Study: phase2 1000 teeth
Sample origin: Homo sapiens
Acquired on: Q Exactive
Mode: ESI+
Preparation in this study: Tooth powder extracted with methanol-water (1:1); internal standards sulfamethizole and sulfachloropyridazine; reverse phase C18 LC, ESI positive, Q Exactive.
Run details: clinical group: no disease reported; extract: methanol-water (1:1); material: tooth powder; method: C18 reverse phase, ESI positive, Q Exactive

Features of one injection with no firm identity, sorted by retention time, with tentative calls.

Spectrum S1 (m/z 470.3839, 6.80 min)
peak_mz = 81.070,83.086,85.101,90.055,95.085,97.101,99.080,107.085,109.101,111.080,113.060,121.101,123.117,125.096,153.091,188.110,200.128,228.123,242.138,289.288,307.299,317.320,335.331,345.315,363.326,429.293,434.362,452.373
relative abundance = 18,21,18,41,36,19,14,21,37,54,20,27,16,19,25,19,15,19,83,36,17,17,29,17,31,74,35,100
Ion formula probably C27H52NO5+. A better scan would help confirm this. (p = 0.80).
Peaks:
  m/z 81.070 C6H9+
  m/z 83.086 C6H11+
  m/z 85.101 C6H13+
  m/z 95.085 C7H11+
  m/z 97.101 C7H13+
  m/z 99.080 C6H11O+
  m/z 107.085 C8H11+
  m/z 109.101 C8H13+
  m/z 111.080 C7H11O+
  m/z 113.060 C6H9O2+
  m/z 121.101 C9H13+
  m/z 123.117 C9H15+
  m/z 125.096 C8H13O+
  m/z 153.091 C9H13O2+
  m/z 200.128 C10H18NO3+
  m/z 228.123 C11H18NO4+
  m/z 242.138 C12H20NO4+
  m/z 289.288 C21H37+
  m/z 307.299 C21H39O+
  m/z 317.320 C23H41+
  m/z 335.331 C23H43O+
  m/z 345.315 C24H41O+
  m/z 363.326 C24H43O2+
  m/z 434.362 C27H48NO3+ (loss of 2 H2O)
  m/z 452.373 C27H50NO4+ (loss of H2O)

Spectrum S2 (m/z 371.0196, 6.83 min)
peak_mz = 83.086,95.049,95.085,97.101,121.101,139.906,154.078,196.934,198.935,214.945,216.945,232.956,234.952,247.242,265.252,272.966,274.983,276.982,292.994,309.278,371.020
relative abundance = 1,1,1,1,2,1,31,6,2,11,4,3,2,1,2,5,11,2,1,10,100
Reads as inorganic or metal-containing ion. A better scan would help confirm this. (p = 0.78)

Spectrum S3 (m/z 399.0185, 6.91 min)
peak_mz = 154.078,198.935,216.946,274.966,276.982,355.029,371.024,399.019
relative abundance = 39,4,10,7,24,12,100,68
Precursor loses CO to 371.024, CO2 to 355.029. Tentative formulas, best first: C15H16BrN2O6+ 0.12.

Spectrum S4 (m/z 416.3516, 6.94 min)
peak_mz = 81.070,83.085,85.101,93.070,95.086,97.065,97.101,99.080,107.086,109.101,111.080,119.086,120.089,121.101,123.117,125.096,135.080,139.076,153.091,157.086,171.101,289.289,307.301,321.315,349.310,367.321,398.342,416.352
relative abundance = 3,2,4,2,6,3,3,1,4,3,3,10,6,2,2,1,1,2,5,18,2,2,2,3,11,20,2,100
Ion formula probably C27H46NO2+. (p = 0.78).
Peaks:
  m/z 81.070 C6H9+
  m/z 83.085 C6H11+
  m/z 85.101 C6H13+
  m/z 93.070 C7H9+
  m/z 95.086 C7H11+
  m/z 97.065 C6H9O+
  m/z 97.101 C7H13+
  m/z 99.080 C6H11O+
  m/z 107.086 C8H11+
  m/z 109.101 C8H13+
  m/z 111.080 C7H11O+
  m/z 119.086 C9H11+
  m/z 121.101 C9H13+
  m/z 123.117 C9H15+
  m/z 125.096 C8H13O+
  m/z 135.080 C9H11O+
  m/z 139.076 C8H11O2+
  m/z 153.091 C9H13O2+
  m/z 289.289 C21H37+
  m/z 321.315 C22H41O+ (loss of C5H5NO)
  m/z 349.310 C23H41O2+ (loss of C4H5N)
  m/z 398.342 C27H44NO+ (loss of H2O)
  m/z 416.352 precursor

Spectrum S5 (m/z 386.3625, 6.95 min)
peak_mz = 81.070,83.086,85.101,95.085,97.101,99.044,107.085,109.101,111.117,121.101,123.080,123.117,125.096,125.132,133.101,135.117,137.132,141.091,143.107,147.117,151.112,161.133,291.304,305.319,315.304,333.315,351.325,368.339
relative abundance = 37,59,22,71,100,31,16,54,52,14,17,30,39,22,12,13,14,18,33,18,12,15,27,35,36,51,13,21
Ion formula probably C23H48NO3+. (p = 0.82).
Peaks:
  m/z 81.070 C6H9+
  m/z 83.086 C6H11+
  m/z 85.101 C6H13+
  m/z 95.085 C7H11+
  m/z 97.101 C7H13+
  m/z 99.044 C5H7O2+
  m/z 107.085 C8H11+
  m/z 109.101 C8H13+
  m/z 111.117 C8H15+
  m/z 121.101 C9H13+
  m/z 123.080 C8H11O+
  m/z 123.117 C9H15+
  m/z 125.096 C8H13O+
  m/z 125.132 C9H17+
  m/z 133.101 C10H13+
  m/z 135.117 C10H15+
  m/z 137.132 C10H17+
  m/z 141.091 C8H13O2+
  m/z 143.107 C8H15O2+
  m/z 147.117 C11H15+
  m/z 151.112 C10H15O+
  m/z 161.133 C12H17+
  m/z 291.304 C21H39+ (loss of C2H9NO3)
  m/z 305.319 C22H41+ (loss of CH7NO3)
  m/z 315.304 C23H39+ (loss of H9NO3)
  m/z 333.315 C23H41O+ (loss of 2 H2O + NH3)
  m/z 351.325 C23H43O2+ (loss of H2O + NH3)

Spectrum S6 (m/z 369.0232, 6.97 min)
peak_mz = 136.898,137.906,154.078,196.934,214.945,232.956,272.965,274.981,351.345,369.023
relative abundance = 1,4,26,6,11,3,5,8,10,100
Reads as inorganic or metal-containing ion. (p = 0.80)

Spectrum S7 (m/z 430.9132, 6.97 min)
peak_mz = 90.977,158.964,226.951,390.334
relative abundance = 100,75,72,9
Probably not a sample metabolite as such: salt cluster ion, C6H6O12Na7+. (p = 0.84)

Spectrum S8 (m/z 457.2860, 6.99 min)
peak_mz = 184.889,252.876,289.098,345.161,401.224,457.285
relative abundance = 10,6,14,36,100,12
Likely formula C28H41O3P ([M+H]+, ion C28H42O3P+). (p = 0.71).
Peaks:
  m/z 289.098 C16H18O3P+
  m/z 345.161 C20H26O3P+
  m/z 401.224 C24H34O3P+ (loss of C4H8)
  m/z 457.285 precursor
Possible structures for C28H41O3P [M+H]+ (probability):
  27% CC(C)(C)c1cc(C(C)(C)C)c2op(O)oc3c(C(C)(C)C)cc(C(C)(C)C)cc3c2c1
  73% none of these

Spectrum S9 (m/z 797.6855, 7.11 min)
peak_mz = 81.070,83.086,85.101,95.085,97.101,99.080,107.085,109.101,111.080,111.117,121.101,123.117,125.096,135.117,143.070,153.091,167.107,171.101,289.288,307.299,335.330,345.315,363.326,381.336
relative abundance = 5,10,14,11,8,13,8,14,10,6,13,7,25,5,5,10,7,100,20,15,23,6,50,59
Ion formula probably C48H93O8+. (p = 0.78).
Peaks:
  m/z 81.070 C6H9+
  m/z 83.086 C6H11+
  m/z 85.101 C6H13+
  m/z 95.085 C7H11+
  m/z 97.101 C7H13+
  m/z 99.080 C6H11O+
  m/z 107.085 C8H11+
  m/z 109.101 C8H13+
  m/z 111.080 C7H11O+
  m/z 111.117 C8H15+
  m/z 121.101 C9H13+
  m/z 123.117 C9H15+
  m/z 125.096 C8H13O+
  m/z 135.117 C10H15+
  m/z 143.070 C7H11O3+
  m/z 153.091 C9H13O2+
  m/z 167.107 C10H15O2+
  m/z 171.101 C9H15O3+
  m/z 289.288 C21H37+
  m/z 307.299 C21H39O+
  m/z 335.330 C23H43O+
  m/z 345.315 C24H41O+
  m/z 363.326 C24H43O2+
  m/z 381.336 C24H45O3+

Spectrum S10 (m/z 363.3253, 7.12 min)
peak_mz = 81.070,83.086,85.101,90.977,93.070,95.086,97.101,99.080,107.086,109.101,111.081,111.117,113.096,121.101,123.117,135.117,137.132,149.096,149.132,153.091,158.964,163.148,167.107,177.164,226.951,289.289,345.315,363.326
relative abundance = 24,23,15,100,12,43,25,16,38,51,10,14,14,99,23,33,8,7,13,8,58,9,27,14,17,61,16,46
Ion formula probably C24H43O2+. (p = 0.53).
Peaks:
  m/z 81.070 C6H9+
  m/z 83.086 C6H11+
  m/z 85.101 C6H13+
  m/z 93.070 C7H9+
  m/z 95.086 C7H11+
  m/z 97.101 C7H13+
  m/z 99.080 C6H11O+
  m/z 107.086 C8H11+
  m/z 109.101 C8H13+
  m/z 111.081 C7H11O+
  m/z 111.117 C8H15+
  m/z 113.096 C7H13O+
  m/z 121.101 C9H13+
  m/z 123.117 C9H15+
  m/z 135.117 C10H15+
  m/z 137.132 C10H17+
  m/z 149.096 C10H13O+
  m/z 149.132 C11H17+
  m/z 153.091 C9H13O2+
  m/z 163.148 C12H19+
  m/z 167.107 C10H15O2+
  m/z 177.164 C13H21+
  m/z 289.289 C21H37+ (loss of C3H6O2)
  m/z 345.315 C24H41O+ (loss of H2O)
  m/z 363.326 precursor

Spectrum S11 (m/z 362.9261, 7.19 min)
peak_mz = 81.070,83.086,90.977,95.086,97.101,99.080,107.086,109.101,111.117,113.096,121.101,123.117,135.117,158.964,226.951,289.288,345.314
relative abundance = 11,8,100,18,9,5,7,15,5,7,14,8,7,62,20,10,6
Reads as inorganic or metal-containing ion. A better scan would help confirm this. (p = 0.78)

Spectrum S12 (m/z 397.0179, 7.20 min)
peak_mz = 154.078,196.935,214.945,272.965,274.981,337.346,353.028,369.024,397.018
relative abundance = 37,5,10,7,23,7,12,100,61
Precursor loses CO to 369.024, CO2 to 353.028. Tentative formulas, best first: C19H14BrN2O3+ 0.30.

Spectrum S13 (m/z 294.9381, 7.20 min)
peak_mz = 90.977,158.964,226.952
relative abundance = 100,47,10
Reads as inorganic or metal-containing ion. (p = 0.80)

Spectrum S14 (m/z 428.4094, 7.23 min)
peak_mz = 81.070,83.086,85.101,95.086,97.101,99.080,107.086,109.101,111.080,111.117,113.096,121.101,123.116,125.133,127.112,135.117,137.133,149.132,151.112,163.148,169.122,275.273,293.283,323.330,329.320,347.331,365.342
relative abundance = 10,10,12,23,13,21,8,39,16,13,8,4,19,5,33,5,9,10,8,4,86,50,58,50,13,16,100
Likely formula C26H50O3 ([M+NH4]+, ion C26H54NO3+). (p = 0.85).
Peaks:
  m/z 81.070 C6H9+
  m/z 83.086 C6H11+
  m/z 85.101 C6H13+
  m/z 95.086 C7H11+
  m/z 97.101 C7H13+
  m/z 99.080 C6H11O+
  m/z 107.086 C8H11+
  m/z 109.101 C8H13+
  m/z 111.080 C7H11O+
  m/z 111.117 C8H15+
  m/z 113.096 C7H13O+
  m/z 121.101 C9H13+
  m/z 123.116 C9H15+
  m/z 125.133 C9H17+
  m/z 127.112 C8H15O+
  m/z 135.117 C10H15+
  m/z 137.133 C10H17+
  m/z 149.132 C11H17+
  m/z 151.112 C10H15O+
  m/z 163.148 C12H19+
  m/z 169.122 C10H17O2+
  m/z 323.330 C22H43O+
  m/z 329.320 C24H41+ (loss of C2H13NO3)
  m/z 347.331 C24H43O+ (loss of C2H11NO2)
  m/z 365.342 C24H45O2+ (loss of C2H9NO)

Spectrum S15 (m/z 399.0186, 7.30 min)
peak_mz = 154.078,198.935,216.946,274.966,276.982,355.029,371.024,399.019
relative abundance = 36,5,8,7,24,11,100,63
Precursor loses CO to 371.024, CO2 to 355.029.

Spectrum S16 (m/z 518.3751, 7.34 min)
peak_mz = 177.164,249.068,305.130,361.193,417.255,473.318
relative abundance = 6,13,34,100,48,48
Precursor loses C2H7N to 473.318. Tentative formulas, best first: C31H53NO3P+ 0.24.

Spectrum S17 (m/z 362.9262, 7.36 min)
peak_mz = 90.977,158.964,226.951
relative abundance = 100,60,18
Reads as inorganic or metal-containing ion. (p = 0.80)

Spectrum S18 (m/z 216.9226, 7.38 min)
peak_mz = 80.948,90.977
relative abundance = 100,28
Probably not a sample metabolite as such: salt cluster ion, C2H2O4ClNa4+. (p = 0.97)

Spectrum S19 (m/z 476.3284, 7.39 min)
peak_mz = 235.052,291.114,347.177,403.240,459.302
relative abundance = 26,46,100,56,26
Tentatively bis(2,4-ditert-butylphenyl) hydrogen phosphite, CC(C)(C)c1ccc(OP(O)Oc2ccc(C(C)(C)C)cc2C(C)(C)C)c(C(C)(C)C)c1 (C28H43O3P, [M+NH4]+). Likely class: Benzene and substituted derivatives. (p = 0.57).
Peaks:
  m/z 235.052 C12H12O3P+
  m/z 291.114 C16H20O3P+
  m/z 347.177 C20H28O3P+
  m/z 403.240 C24H36O3P+ (loss of C4H11N)
  m/z 459.302 C28H44O3P+ (loss of NH3)
Possible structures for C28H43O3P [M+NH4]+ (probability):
  57% bis(2,4-ditert-butylphenyl) hydrogen phosphite, CC(C)(C)c1ccc(OP(O)Oc2ccc(C(C)(C)C)cc2C(C)(C)C)c(C(C)(C)C)c1
  43% none of these
